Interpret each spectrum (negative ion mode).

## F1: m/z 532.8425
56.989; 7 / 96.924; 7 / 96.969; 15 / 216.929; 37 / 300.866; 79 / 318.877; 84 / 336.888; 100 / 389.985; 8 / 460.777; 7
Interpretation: Likely inorganic or metal-containing ion. (p = 0.80).

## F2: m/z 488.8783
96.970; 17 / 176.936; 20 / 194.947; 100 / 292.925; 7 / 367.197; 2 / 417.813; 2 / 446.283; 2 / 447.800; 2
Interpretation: Likely inorganic or metal-containing ion. (p = 0.80).

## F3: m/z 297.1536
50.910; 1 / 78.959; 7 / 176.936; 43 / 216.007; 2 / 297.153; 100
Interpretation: Likely inorganic or metal-containing ion. A better scan would help confirm this. (p = 0.78).

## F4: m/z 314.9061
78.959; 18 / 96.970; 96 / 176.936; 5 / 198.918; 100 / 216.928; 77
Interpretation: Likely inorganic or metal-containing ion. (p = 0.80).

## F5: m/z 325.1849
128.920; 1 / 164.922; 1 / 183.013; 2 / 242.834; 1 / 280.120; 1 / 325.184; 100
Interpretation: Best ion formula, uncertain: C18H29O3S-.

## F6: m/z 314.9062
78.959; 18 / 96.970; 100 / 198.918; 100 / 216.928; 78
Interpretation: Likely inorganic or metal-containing ion. (p = 0.80).

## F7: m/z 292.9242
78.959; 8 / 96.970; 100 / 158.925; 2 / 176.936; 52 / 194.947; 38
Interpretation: Likely inorganic or metal-containing ion. (p = 0.80).

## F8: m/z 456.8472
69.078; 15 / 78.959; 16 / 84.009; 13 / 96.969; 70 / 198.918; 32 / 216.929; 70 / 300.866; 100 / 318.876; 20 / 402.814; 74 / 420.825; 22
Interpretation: Likely inorganic or metal-containing ion. (p = 0.80).

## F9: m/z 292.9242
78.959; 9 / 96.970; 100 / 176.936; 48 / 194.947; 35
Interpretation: Likely inorganic or metal-containing ion. (p = 0.80).

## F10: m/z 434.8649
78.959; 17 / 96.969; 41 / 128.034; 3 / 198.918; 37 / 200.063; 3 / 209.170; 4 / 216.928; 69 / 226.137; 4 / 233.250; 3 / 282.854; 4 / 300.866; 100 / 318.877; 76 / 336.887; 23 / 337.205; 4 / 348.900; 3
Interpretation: Likely inorganic or metal-containing ion. (p = 0.80).

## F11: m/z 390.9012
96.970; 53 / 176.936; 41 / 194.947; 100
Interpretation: Likely inorganic or metal-containing ion. (p = 0.80).

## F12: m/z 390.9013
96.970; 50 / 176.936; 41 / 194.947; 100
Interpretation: Likely inorganic or metal-containing ion. (p = 0.80).

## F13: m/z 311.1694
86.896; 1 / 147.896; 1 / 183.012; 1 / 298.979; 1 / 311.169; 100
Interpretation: Tentatively C11-LAS, CCCCCCC(CCCC)c1ccc(S(=O)(=O)O)cc1 or a related isomer (C17H28O3S, [M-H]-).

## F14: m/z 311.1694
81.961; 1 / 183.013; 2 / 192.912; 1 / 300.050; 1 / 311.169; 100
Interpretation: Tentatively C11-LAS, CCCCCCC(CCCC)c1ccc(S(=O)(=O)O)cc1 or a related isomer (C17H28O3S, [M-H]-).

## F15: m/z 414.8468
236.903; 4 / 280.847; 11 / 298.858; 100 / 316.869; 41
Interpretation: Likely inorganic or metal-containing ion. (p = 0.80).

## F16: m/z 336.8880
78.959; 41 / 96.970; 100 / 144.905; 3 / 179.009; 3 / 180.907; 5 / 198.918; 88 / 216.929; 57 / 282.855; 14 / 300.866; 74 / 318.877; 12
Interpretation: Likely inorganic or metal-containing ion. (p = 0.80).

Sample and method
Species: Homo sapiens
Instrument: Thermo Q Exactive Orbitrap
Strain: LNCaP AI
Extract: butanol-methanol (1:1)
Material: LNCaP AI cells
Method: negative polarity, reversed-phase C18
Sample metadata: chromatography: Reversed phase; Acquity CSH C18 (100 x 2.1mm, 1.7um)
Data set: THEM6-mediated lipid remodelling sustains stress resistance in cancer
